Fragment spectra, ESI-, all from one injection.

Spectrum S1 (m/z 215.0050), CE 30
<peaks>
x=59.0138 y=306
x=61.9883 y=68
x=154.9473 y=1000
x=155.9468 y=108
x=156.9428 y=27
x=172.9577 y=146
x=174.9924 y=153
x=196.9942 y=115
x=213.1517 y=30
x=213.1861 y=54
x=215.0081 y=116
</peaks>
Neutral losses: H2O to 196.9942, C3H6 to 172.9577. Observed at 1.2 min.

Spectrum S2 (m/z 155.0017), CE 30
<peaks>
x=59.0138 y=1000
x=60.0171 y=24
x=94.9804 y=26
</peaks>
Ranked ion formulas (unconfirmed): C3H7O5S- (90% of fragment height); C5H4N2O2P- (75% of fragment height). Top candidate: [M-H]- of C3H8O5S. Low-mass fragments fit 59.0138 C2H3O2-. Observed at 1.1 min.

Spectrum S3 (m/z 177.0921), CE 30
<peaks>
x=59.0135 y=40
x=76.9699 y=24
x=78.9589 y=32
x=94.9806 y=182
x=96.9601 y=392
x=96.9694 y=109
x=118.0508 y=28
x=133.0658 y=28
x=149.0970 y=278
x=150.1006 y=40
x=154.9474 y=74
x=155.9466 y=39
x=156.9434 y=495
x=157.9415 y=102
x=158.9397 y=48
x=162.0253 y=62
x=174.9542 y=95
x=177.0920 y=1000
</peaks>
C11H13O2-; most likely C11H14O2 as [M-H]-. No structure assigned. Much of the strong signal is not assigned to this ion. Observed at 1.2 min.

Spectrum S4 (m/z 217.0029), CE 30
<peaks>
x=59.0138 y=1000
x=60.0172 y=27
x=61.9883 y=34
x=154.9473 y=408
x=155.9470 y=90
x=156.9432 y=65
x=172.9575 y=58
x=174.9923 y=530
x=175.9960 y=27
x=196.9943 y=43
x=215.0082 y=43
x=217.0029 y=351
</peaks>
Neutral losses: C2H2O to 174.9923. Low-mass fragments fit 59.0138 C2H3O2-. Observed at 1.2 min.

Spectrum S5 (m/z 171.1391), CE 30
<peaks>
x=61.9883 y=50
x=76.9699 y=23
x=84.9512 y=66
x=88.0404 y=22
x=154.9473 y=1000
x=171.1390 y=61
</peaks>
C10H19O2-; most likely C10H20O2 as [M-H]-. No structure assigned. Much of the strong signal is not assigned to this ion. Observed at 1.2 min.

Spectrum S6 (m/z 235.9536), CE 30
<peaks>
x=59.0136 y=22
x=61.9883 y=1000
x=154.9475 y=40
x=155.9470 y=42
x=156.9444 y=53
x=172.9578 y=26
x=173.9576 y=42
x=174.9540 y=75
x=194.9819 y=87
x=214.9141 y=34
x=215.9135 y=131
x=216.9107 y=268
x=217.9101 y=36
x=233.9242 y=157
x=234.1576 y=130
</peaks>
Likely inorganic or metal-containing ion. Confidence 0.80. Observed at 1.1 min.

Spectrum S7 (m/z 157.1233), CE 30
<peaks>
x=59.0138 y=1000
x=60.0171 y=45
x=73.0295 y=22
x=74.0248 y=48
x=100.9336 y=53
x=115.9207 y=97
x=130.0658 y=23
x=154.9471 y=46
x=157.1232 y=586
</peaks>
C9H17O2-; most likely C9H18O2 as [M-H]-. No structure assigned. Confidence 0.72. The spectrum may be mixed. Observed at 1.2 min.
Assigned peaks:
- 59.0138: C2H3O2- (loss of C7H14)
- 157.1232: C9H17O2- precursor

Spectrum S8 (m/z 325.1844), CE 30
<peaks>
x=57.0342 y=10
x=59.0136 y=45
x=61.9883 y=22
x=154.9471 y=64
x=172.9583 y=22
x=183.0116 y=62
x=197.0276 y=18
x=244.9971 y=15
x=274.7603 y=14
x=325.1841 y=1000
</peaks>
Best ion formula, uncertain: C18H29O3S-. Observed at 1.1 min.

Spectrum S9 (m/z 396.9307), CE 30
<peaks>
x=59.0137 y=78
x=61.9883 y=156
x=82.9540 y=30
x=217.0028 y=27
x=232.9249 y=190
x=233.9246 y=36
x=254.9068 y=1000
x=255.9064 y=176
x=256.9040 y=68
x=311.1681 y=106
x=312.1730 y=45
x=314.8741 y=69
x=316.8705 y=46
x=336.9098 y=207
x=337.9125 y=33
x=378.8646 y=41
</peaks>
Likely inorganic or metal-containing ion. Confidence 0.80. Observed at 1.2 min.

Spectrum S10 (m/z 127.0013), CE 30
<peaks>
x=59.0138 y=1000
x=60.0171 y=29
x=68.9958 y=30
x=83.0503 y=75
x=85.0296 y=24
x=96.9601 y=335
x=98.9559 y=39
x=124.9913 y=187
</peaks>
Low-mass fragments fit 59.0138 C2H3O2-. Observed at 1.1 min.

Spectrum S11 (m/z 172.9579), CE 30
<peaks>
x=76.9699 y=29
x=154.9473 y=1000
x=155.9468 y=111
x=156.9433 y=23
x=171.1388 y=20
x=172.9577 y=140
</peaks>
Ranked ion formulas (unconfirmed): C5H2ClN2OS- (56% of fragment height). Neutral losses: H2O to 154.9473. Observed at 1.1 min.

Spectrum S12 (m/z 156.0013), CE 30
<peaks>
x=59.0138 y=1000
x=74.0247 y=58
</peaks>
Not annotated. The spectrum may be mixed. Observed at 1.2 min.

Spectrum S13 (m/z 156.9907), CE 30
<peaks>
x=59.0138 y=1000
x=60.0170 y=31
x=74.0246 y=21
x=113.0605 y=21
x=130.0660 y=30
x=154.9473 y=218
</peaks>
Neutral losses: H3PO4 to 59.0138. Low-mass fragments fit 59.0138 C2H3O2-. The spectrum may be mixed. Observed at 1.1 min.

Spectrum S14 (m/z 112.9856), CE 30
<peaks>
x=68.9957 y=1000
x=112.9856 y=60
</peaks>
[M-H]- of C2HF3O2; best candidate, uncertain: Trifluoroacetic acid, O=C(O)C(F)(F)F. Confidence 0.69. Observed at 1.1 min.
Assigned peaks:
- 68.9957: CF3- (loss of CO2)
- 112.9856: C2F3O2- precursor
Structure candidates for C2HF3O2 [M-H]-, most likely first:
- Trifluoroacetic acid, O=C(O)C(F)(F)F 69%
- none of these 31%

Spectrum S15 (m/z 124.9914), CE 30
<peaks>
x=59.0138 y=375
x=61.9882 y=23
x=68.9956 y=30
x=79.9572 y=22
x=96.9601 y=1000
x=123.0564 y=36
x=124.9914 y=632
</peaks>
[M-H]- of C2H6O4S, probably Ethyl sulfate, CCOS(=O)(=O)O. Confidence 0.88. Observed at 1.2 min.
Assigned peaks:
- 59.0138: C2H3O2- (loss of H2O2S)
- 96.9601: HO4S- hydrogen sulfate
- 124.9914: C2H5O4S- precursor
Structure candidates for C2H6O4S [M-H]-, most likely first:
- Ethyl sulfate, CCOS(=O)(=O)O 88%
- none of these 12%

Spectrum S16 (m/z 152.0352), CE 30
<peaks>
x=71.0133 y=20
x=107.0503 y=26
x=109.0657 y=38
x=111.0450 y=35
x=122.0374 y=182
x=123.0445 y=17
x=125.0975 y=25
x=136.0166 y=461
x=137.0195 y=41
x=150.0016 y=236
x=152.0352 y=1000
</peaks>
[M-H]- of C7H7NO3; a weak lead is 4-methyl-2-nitrophenol, Cc1ccc(O)c([N+](=O)[O-])c1 or something close to it. Confidence 0.65. Observed at 1.2 min.
Assigned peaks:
- 71.0133: C3H3O2- (loss of C4H3NO)
- 136.0166: C7H4O3-•
- 152.0352: C7H6NO3- precursor
Structure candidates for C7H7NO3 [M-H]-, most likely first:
- 4-methyl-2-nitrophenol, Cc1ccc(O)c([N+](=O)[O-])c1 44%
- 4-nitro-m-cresol, Cc1cc(O)ccc1[N+](=O)[O-] 10%
- 2-methyl-4-nitrophenol, Cc1cc([N+](=O)[O-])ccc1O 4%
- none of these 42%

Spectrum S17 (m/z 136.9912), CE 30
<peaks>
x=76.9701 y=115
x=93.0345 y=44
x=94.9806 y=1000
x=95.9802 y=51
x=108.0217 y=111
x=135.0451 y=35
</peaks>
Likely inorganic or metal-containing ion. Confidence 0.80. Observed at 1.1 min.

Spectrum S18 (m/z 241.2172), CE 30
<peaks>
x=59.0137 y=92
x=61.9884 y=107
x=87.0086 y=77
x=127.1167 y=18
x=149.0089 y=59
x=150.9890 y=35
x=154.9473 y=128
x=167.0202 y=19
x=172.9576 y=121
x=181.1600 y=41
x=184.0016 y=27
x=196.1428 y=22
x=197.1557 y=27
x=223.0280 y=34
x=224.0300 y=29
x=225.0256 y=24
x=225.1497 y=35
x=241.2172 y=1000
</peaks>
Best ion formula, uncertain: C15H29O2-. Observed at 1.1 min.

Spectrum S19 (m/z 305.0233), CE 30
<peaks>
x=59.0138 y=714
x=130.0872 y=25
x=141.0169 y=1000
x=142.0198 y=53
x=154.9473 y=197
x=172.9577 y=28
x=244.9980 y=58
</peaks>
Probably not a sample metabolite as such: salt cluster ion, C8H12O8Na3-. Confidence 0.97. Observed at 1.2 min.

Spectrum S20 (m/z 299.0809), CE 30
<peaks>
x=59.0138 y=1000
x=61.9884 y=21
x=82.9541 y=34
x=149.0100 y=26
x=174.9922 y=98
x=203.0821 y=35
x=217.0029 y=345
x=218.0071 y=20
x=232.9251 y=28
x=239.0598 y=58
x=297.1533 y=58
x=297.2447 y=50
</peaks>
Ranked ion formulas (unconfirmed): C10H19O8S- (47% of fragment height). Assuming C10H19O8S-: peaks explained: 239.0598 C8H15O6S-, 217.0029 C4H9O8S-, 174.9922 C2H7O7S-, 59.0138 C2H3O2-. Observed at 1.2 min.

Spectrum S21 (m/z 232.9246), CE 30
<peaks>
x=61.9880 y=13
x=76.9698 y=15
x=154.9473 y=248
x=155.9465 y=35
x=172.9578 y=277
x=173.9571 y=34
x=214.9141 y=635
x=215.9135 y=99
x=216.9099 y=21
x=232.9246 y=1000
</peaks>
Likely inorganic or metal-containing ion. Confidence 0.80. Observed at 1.1 min.

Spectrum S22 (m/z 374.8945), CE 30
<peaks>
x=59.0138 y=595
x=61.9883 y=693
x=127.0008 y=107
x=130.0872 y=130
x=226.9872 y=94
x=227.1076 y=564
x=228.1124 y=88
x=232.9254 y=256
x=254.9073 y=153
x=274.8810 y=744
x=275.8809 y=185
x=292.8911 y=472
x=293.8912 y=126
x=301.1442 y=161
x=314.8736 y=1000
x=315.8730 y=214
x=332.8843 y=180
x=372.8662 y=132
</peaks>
Likely inorganic or metal-containing ion. Confidence 0.80. Observed at 1.1 min.

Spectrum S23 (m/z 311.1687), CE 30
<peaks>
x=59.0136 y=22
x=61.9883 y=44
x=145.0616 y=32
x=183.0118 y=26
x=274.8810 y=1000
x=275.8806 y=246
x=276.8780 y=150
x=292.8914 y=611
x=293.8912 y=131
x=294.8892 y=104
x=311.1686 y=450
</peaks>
C17H27O3S-; most likely C17H28O3S as [M-H]-. No structure assigned. Much of the strong signal is not assigned to this ion. The spectrum may be mixed. Observed at 1.2 min.

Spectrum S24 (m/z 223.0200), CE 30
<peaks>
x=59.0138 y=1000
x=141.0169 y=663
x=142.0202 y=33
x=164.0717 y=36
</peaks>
Probably not a sample metabolite as such: salt cluster ion, C6H9O6Na2-. Confidence 0.97. Observed at 1.1 min.

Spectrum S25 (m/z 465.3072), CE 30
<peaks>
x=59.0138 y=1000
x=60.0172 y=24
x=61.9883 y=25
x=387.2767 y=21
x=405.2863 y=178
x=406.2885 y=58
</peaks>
Neutral losses: C2H4O2 to 405.2863. Low-mass fragments fit 59.0138 C2H3O2-. Observed at 1.2 min.

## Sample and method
Sample origin: Homo sapiens
Mass spectrometer: Thermo Q Exactive Orbitrap
Preparation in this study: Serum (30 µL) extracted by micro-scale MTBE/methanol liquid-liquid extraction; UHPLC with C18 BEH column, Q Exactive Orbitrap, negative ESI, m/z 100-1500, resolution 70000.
Sample metadata: treatment: placebo; material: blood serum; clinical group: treatment-resistant depression; chromatography: Reversed phase; ACQUITY UPLC BEH C18 (50 x 2.1 mm, 1.7 µm); sample source: Blood serum
Project: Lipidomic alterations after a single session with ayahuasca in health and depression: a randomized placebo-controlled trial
